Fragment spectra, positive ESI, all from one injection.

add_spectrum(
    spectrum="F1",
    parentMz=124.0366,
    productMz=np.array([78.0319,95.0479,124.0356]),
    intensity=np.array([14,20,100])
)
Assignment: Best ion formula, uncertain: C4H7NNaO2+. This scan alone may not settle the call. Elutes at 8.0 min.

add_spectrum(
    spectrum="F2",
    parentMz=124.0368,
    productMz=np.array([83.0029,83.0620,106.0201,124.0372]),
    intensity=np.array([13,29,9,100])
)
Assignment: Best ion formula, uncertain: C4H7NNaO2+. This scan alone may not settle the call. Elutes at 8.0 min.

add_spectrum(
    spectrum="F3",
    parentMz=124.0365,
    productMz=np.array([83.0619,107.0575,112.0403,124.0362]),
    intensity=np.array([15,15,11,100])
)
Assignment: Best ion formula, uncertain: C4H7NNaO2+. This scan alone may not settle the call. Elutes at 8.0 min.

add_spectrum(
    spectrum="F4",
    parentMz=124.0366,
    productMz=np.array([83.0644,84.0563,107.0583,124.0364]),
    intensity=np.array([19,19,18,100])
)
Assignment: Best ion formula, uncertain: C4H7NNaO2+. This scan alone may not settle the call. Elutes at 8.1 min.

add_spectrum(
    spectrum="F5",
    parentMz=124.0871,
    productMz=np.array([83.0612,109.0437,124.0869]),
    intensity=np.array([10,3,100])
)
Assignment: The ion is C6H10N3+. This scan alone may not settle the call. Elutes at 8.3 min.

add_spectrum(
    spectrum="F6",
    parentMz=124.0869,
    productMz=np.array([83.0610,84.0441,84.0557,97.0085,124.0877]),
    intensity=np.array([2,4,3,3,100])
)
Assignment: The ion is C6H10N3+. Elutes at 8.4 min.

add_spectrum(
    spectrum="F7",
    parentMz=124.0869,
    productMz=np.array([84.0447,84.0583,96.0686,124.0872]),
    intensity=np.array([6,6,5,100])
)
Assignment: Best ion formula, uncertain: C6H10N3+. Elutes at 8.4 min.

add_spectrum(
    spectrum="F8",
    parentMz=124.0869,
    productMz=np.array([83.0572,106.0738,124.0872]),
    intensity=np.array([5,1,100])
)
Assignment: Best ion formula, uncertain: C6H10N3+. This scan alone may not settle the call. Elutes at 8.6 min.

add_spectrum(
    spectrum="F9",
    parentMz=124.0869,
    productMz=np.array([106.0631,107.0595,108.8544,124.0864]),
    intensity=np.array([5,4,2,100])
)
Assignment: Likely formula C6H9N3 ([M+H]+, ion C6H10N3+). Elutes at 8.6 min.

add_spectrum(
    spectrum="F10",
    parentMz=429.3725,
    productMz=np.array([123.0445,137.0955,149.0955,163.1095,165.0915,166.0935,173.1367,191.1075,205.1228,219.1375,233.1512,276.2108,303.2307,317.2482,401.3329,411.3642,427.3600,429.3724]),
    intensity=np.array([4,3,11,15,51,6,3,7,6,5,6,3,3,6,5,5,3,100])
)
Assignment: The ion is C29H49O2+. This scan alone may not settle the call. Confidence 0.96. Elutes at 8.6 min.
Annotated peaks: m/z 123.0445 C7H7O2+ | m/z 137.0955 C9H13O+ | m/z 149.0955 C10H13O+ | m/z 165.0915 C10H13O2+ | m/z 205.1228 C13H17O2+ | m/z 219.1375 C14H19O2+ | m/z 303.2307 C20H31O2+ | m/z 317.2482 C21H33O2+ | m/z 429.3724 precursor

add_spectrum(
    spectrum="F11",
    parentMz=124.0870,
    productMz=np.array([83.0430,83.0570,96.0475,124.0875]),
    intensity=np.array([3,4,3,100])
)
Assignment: Best ion formula, uncertain: C6H10N3+. Elutes at 8.7 min.

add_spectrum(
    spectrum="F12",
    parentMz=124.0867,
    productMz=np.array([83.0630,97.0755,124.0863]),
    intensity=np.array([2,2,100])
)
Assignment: The ion is C6H10N3+. This scan alone may not settle the call. Elutes at 8.8 min.

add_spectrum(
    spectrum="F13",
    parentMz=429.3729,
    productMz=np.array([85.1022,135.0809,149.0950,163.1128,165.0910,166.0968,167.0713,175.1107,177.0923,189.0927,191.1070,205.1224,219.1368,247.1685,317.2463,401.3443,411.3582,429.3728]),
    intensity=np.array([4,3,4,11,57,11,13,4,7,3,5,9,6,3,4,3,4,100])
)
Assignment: Likely formula C29H48O2 ([M+H]+, ion C29H49O2+). Likely class: Prenol lipids. Confidence 0.73. Elutes at 8.8 min.
Ranked candidates: CC(=CCCC(C)CCCC1(C)CCc2c(C)c(O)c(C)c(C)c2O1)CCCC(C)C as [M+H]+ 28% | Tocopherylquinone, CC1=C(C)C(=O)C(CCC(C)(O)CCCC(C)CCCC(C)CCCC(C)C)=C(C)C1=O as [M+H-H2O]+ 6% | other 66%
Annotated peaks: m/z 135.0809 C9H11O+ | m/z 149.0950 C10H13O+ | m/z 165.0910 C10H13O2+ | m/z 175.1107 C12H15O+ | m/z 191.1070 C12H15O2+ | m/z 205.1224 C13H17O2+ | m/z 219.1368 C14H19O2+ | m/z 247.1685 C16H23O2+ | m/z 317.2463 C21H33O2+ | m/z 411.3582 C29H47O+ (loss of H2O) | m/z 429.3728 precursor

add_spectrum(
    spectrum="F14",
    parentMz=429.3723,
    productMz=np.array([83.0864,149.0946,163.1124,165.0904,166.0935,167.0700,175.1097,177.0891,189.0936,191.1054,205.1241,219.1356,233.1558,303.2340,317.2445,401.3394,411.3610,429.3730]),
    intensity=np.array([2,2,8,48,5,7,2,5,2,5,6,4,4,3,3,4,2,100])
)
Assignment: The ion is C29H49O2+. This scan alone may not settle the call. Confidence 0.97. Elutes at 8.8 min.
Annotated peaks: m/z 149.0946 C10H13O+ | m/z 165.0904 C10H13O2+ | m/z 191.1054 C12H15O2+ | m/z 317.2445 C21H33O2+ | m/z 401.3394 C27H45O2+ (loss of C2H4) | m/z 411.3610 C29H47O+ (loss of H2O) | m/z 429.3730 precursor

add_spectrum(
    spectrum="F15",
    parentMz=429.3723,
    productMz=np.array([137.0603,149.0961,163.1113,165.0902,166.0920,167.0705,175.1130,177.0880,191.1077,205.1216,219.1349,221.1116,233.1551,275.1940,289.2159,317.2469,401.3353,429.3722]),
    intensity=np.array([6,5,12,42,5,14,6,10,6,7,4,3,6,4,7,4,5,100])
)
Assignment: The ion is C29H49O2+. This scan alone may not settle the call. Confidence 0.97. Elutes at 8.8 min.
Annotated peaks: m/z 149.0961 C10H13O+ | m/z 163.1113 C11H15O+ | m/z 165.0902 C10H13O2+ | m/z 205.1216 C13H17O2+ | m/z 289.2159 C19H29O2+ | m/z 317.2469 C21H33O2+ | m/z 429.3722 precursor

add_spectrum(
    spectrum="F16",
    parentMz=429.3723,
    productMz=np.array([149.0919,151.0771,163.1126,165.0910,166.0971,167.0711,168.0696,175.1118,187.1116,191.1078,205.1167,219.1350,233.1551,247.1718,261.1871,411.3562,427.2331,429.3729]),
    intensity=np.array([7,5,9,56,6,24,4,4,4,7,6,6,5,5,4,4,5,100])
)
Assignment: The ion is C29H49O2+. This scan alone may not settle the call. Elutes at 8.8 min.

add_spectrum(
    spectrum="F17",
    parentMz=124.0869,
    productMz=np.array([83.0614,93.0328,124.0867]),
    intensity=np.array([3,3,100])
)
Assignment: The ion is C6H10N3+. This scan alone may not settle the call. Elutes at 8.9 min.

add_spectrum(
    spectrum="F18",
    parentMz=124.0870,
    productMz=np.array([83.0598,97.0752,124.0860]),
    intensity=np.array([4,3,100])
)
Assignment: The ion is C6H10N3+. This scan alone may not settle the call. Confidence 0.98. Elutes at 8.9 min.
Annotated peaks: m/z 83.0598 C4H7N2+ (loss of C2H3N) | m/z 97.0752 C5H9N2+ (loss of HCN) | m/z 124.0860 precursor

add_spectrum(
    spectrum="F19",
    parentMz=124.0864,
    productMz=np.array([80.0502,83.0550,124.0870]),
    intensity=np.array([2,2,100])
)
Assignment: Likely formula C6H9N3 ([M+H]+, ion C6H10N3+). This scan alone may not settle the call. Confidence 0.84. Elutes at 8.9 min.
Ranked candidates for C6H9N3 [M+H]+: 2,5-dimethylpyrimidin-4-amine, Cc1ncc(C)c(N)n1 44% | 3,3'-Iminobispropanenitrile, N#CCCNCCC#N 4% | other 52%
Annotated peaks: m/z 80.0502 C5H6N+ (loss of CH4N2) | m/z 124.0870 precursor

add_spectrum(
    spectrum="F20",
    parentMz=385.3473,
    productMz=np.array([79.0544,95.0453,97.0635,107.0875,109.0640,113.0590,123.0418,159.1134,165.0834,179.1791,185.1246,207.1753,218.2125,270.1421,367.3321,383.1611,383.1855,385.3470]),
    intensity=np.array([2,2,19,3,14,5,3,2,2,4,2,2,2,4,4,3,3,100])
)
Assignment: Best ion formula, uncertain: C27H45O+. Elutes at 8.9 min.

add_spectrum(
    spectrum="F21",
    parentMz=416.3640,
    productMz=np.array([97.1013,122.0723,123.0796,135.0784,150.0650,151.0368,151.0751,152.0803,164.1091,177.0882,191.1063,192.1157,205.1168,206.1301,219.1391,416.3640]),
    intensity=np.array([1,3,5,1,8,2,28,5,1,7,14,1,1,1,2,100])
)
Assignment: Ranked ion formulas (unconfirmed): C24H51NO2P+ (score 0.09, explains 46%). Elutes at 9.0 min.

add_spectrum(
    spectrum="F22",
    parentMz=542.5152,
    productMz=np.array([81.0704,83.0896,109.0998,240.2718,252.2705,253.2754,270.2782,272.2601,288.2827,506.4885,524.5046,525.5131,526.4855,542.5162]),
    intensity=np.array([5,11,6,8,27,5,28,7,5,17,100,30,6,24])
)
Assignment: A weak lead: Cer 33:0;O3, C33H67NO4, [M+H]+. This scan alone may not settle the call. Confidence 0.69. Elutes at 9.0 min.
Annotated peaks: m/z 81.0704 C6H9+ | m/z 109.0998 C8H13+ | m/z 270.2782 C17H36NO+ | m/z 506.4885 C33H64NO2+ (loss of 2 H2O) | m/z 524.5046 C33H66NO3+ (loss of H2O) | m/z 542.5162 precursor

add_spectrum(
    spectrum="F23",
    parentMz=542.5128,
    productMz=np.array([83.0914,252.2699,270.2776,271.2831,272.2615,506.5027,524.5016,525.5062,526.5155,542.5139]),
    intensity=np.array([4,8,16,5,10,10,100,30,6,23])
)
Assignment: Likely formula C33H67NO4 ([M+H]+, ion C33H68NO4+). This scan alone may not settle the call. Confidence 0.91. Elutes at 9.0 min.
Annotated peaks: m/z 270.2776 C17H36NO+ | m/z 524.5016 C33H66NO3+ (loss of H2O) | m/z 542.5139 precursor

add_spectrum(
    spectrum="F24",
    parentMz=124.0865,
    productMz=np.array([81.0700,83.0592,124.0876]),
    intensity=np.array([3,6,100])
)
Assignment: The ion is C6H10N3+. This scan alone may not settle the call. Confidence 0.96. Elutes at 9.2 min.
Annotated peaks: m/z 83.0592 C4H7N2+ (loss of C2H3N) | m/z 124.0876 precursor

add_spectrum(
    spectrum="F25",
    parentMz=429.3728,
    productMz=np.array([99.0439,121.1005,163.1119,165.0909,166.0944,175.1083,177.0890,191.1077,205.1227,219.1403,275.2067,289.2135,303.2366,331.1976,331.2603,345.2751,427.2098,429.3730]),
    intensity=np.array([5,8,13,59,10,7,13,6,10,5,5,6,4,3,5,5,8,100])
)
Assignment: The ion is C29H49O2+. This scan alone may not settle the call. Confidence 0.95. Elutes at 9.3 min.
Annotated peaks: m/z 99.0439 C5H7O2+ | m/z 121.1005 C9H13+ | m/z 163.1119 C11H15O+ | m/z 165.0909 C10H13O2+ | m/z 205.1227 C13H17O2+ | m/z 289.2135 C19H29O2+ | m/z 331.2603 C22H35O2+ (loss of C7H14) | m/z 429.3730 precursor

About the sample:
Organism: Homo sapiens
Acquired on: maXis
Study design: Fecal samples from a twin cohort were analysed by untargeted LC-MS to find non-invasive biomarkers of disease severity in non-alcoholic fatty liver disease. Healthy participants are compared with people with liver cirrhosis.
Extract: methanol-water (1:1)
Clinical group: healthy
Material: feces
Method: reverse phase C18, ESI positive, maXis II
Title: twin study
Tags: fecal, NAFLD, twins
